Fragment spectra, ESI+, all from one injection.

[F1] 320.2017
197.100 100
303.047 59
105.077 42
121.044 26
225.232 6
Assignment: Best ion formula, uncertain: C22H26NO+. A better scan would help confirm this. Much of the strong signal is not assigned to this ion. It comes off at 445 s.

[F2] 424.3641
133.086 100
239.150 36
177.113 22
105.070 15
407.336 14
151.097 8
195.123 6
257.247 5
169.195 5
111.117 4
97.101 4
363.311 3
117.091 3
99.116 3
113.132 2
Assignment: [M+NH4]+ of C22H46O6; probably Laureth-5, CCCCCCCCCCCCOCCOCCOCCOCCOCCO or a near isomer. Class: Organooxygen compounds. It comes off at 456 s.
Ranked candidates for C22H46O6 [M+NH4]+: Laureth-5, CCCCCCCCCCCCOCCOCCOCCOCCOCCO 0.75 | none of these 0.25
Assigned peaks: 105.070: C8H9+ | 151.097: C6H15O4+ | 169.195: C12H25+ | 195.123: C8H19O5+ | 239.150: C10H23O6+

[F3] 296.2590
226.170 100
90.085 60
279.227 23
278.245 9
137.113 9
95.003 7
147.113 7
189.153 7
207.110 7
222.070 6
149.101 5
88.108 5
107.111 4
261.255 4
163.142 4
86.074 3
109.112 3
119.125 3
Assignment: Best ion formula, uncertain: C18H34NO2+. Much of the strong signal is not assigned to this ion. It comes off at 402 s.

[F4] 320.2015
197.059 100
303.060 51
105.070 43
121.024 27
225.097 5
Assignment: The ion is C22H26NO+. A better scan would help confirm this. Much of the strong signal is not assigned to this ion. It comes off at 425 s.

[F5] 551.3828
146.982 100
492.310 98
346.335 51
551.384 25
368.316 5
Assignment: Best ion formula, uncertain: C32H52N2NaO4+. Another ion of the same compound would help confirm this. It comes off at 452 s.
Assigned peaks: 346.335: C23H42N2+• | 368.316: C22H42NO3+ | 492.310: C29H43NNaO4+ (loss of C3H9N) | 551.384: precursor

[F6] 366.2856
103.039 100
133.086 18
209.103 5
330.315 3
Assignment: [M+NH4]+ of C18H36O6; probably 2-[2-[2-(2-decoxyethoxy)ethoxy]ethoxy]acetic acid, CCCCCCCCCCOCCOCCOCCOCC(=O)O or a near isomer. It comes off at 426 s.
Ranked candidates for C18H36O6 [M+NH4]+: 2-[2-[2-(2-decoxyethoxy)ethoxy]ethoxy]acetic acid, CCCCCCCCCCOCCOCCOCCOCC(=O)O 0.74 | none of these 0.26
Assigned peaks: 103.039: C4H7O3+ | 133.086: C6H13O3+ | 209.103: C8H17O6+

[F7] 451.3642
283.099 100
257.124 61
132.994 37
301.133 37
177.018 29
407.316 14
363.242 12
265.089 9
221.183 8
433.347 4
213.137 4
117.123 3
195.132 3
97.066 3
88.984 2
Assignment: The ion is C24H51O7+. Another ion of the same compound would help confirm this. Much of the strong signal is not assigned to this ion. It comes off at 451 s.

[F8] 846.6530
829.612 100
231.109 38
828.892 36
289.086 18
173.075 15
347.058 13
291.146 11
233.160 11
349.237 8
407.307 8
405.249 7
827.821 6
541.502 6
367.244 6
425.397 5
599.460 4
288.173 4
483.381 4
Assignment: Best ion formula, uncertain: C43H92NO14+. A better scan would help confirm this. It comes off at 436 s.

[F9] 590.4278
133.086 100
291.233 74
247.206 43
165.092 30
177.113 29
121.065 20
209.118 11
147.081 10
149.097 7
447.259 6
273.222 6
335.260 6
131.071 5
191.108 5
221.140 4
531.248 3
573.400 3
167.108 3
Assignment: Tentatively CCCCCCCCCc1ccc(OCCOCCOCCOCCOCCOCCOCCOCCO)cc1 or a related isomer (C31H56O9, [M+NH4]+). Class: Phenol ethers. It comes off at 397 s.
Ranked candidates for C31H56O9 [M+NH4]+: CCCCCCCCCc1ccc(OCCOCCOCCOCCOCCOCCOCCOCCO)cc1 0.40 | CCCCCCC(C)(C)c1ccc(OCCOCCOCCOCCOCCOCCOCCOCCO)cc1 0.08 | CCCCC(CCCC)c1ccc(OCCOCCOCCOCCOCCOCCOCCOCCO)cc1 0.04 | CCC(C)CCC(CC)c1ccc(OCCOCCOCCOCCOCCOCCOCCOCCO)cc1 0.04 | none of these 0.44
Assigned peaks: 121.065: C8H9O+ | 131.071: C6H11O3+ | 147.081: C10H11O+ | 149.097: C10H13O+ | 165.092: C10H13O2+ | 191.108: C12H15O2+ | 209.118: C12H17O3+ | 247.206: C17H27O+ | 273.222: C19H29O+ | 291.233: C19H31O2+ | 447.259: C22H39O9+

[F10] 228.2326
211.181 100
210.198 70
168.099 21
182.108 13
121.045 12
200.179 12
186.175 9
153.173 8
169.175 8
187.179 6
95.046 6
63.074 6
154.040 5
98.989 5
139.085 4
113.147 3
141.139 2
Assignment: Best ion formula, uncertain: C14H30NO+. A better scan would help confirm this. Much of the strong signal is not assigned to this ion. It comes off at 440 s.

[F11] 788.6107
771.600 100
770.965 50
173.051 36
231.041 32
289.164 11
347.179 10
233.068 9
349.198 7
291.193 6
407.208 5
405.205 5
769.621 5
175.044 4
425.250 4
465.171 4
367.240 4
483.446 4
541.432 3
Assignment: Best ion formula, uncertain: C40H86NO13+. A better scan would help confirm this. It comes off at 422 s.

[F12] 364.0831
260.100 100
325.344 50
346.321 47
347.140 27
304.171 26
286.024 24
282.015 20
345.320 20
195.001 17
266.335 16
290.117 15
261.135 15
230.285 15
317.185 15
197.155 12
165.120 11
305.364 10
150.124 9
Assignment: The ion is C21H18NOS2+. A better scan would help confirm this. Much of the strong signal is not assigned to this ion. It comes off at 441 s.

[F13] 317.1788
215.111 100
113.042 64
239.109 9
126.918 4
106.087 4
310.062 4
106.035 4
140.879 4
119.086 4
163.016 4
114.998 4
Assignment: Ion C16H29O4S+, likely [M+H]+ of C16H28O4S; structure open. It comes off at 428 s.
Assigned peaks: 113.042: C6H9S+ | 215.111: C11H19O2S+

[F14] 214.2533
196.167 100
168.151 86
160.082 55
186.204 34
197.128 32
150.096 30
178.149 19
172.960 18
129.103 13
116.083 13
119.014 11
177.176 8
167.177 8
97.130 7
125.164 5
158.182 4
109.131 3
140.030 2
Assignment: The ion is C14H32N+. Much of the strong signal is not assigned to this ion. It comes off at 422 s.

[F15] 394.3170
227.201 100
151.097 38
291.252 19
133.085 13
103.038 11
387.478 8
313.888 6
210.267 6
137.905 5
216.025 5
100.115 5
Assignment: The ion is C20H44NO6+. It comes off at 410 s.

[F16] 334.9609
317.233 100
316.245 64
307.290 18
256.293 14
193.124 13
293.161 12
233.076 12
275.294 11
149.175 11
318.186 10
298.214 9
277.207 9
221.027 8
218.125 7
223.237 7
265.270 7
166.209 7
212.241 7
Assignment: Likely inorganic or metal-containing ion. A better scan would help confirm this. It comes off at 434 s.

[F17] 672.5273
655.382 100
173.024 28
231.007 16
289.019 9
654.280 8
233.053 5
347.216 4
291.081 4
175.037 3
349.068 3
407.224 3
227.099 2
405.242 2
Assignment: The ion is C34H74NO11+. A better scan would help confirm this. Much of the strong signal is not assigned to this ion. It comes off at 396 s.

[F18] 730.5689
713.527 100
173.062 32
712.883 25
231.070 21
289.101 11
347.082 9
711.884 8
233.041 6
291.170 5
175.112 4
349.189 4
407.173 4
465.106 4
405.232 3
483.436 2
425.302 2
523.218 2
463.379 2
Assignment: Best ion formula, uncertain: C37H80NO12+. A better scan would help confirm this. It comes off at 409 s.

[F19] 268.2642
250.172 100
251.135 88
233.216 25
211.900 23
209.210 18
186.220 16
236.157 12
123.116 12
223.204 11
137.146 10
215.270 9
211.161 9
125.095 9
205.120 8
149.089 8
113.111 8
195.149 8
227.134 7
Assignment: Best ion formula, uncertain: C17H34NO+. A better scan would help confirm this. Much of the strong signal is not assigned to this ion. It comes off at 397 s.

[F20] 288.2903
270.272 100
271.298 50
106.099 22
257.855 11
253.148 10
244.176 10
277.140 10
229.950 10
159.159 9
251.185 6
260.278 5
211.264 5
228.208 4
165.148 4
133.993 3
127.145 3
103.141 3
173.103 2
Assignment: Best ion formula, uncertain: C17H38NO2+. Much of the strong signal is not assigned to this ion. It comes off at 427 s.

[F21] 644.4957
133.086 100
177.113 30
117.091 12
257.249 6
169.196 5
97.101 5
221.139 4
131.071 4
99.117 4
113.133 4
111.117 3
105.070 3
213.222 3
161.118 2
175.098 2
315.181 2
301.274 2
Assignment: Tentatively CCCCCCCCCCCCOCCOCCOCCOCCOCCOCCOCCOCCOCCOCCO or a related isomer (C32H66O11, [M+NH4]+). Class: Organooxygen compounds. It comes off at 425 s.
Ranked candidates for C32H66O11 [M+NH4]+: CCCCCCCCCCCCOCCOCCOCCOCCOCCOCCOCCOCCOCCOCCO 0.70 | none of these 0.30
Assigned peaks: 97.101: C7H13+ | 117.091: C6H13O2+ | 131.071: C6H11O3+ | 133.086: C6H13O3+ | 169.196: C12H25+ | 177.113: C8H17O4+ | 221.139: C10H21O5+ | 257.249: C16H33O2+

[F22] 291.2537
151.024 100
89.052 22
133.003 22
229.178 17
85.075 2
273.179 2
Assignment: The ion is C16H35O4+. A better scan would help confirm this. Much of the strong signal is not assigned to this ion. It comes off at 393 s.

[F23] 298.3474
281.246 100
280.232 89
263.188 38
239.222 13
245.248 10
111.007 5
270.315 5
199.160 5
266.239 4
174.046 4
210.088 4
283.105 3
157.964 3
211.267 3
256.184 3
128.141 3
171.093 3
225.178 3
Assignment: Best ion formula, uncertain: C20H44N+. Much of the strong signal is not assigned to this ion. It comes off at 423 s.

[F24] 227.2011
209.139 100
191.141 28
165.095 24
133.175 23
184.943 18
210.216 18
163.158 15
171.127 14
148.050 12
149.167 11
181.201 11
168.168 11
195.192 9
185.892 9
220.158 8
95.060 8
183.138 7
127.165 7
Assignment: The ion is C14H27O2+. A better scan would help confirm this. Much of the strong signal is not assigned to this ion. It comes off at 428 s.

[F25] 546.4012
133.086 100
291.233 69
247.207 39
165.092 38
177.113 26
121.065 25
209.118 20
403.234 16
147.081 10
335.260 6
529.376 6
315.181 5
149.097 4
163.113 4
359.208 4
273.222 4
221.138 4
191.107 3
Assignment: Tentatively CCCCCCCCCc1ccc(OCCOCCOCCOCCOCCOCCOCCO)cc1 or a related isomer (C29H52O8, [M+NH4]+). It comes off at 402 s.
Ranked candidates for C29H52O8 [M+NH4]+: CCCCCCCCCc1ccc(OCCOCCOCCOCCOCCOCCOCCO)cc1 0.21 | CCCCCCC(C)(C)c1ccc(OCCOCCOCCOCCOCCOCCOCCO)cc1 0.17 | none of these 0.62
Assigned peaks: 121.065: C8H9O+ | 147.081: C10H11O+ | 149.097: C10H13O+ | 163.113: C11H15O+ | 165.092: C10H13O2+ | 209.118: C12H17O3+ | 247.207: C17H27O+ | 291.233: C19H31O2+ | 315.181: C16H27O6+ | 359.208: C18H31O7+ | 403.234: C20H35O8+ | 529.376: C29H53O8+ (loss of NH3)

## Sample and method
Species: Homo sapiens
Instrument: LTQ Orbitrap Velos
Sample metadata: material: cells; treatment: mock infection; strain: HEK293T-ACE2
Data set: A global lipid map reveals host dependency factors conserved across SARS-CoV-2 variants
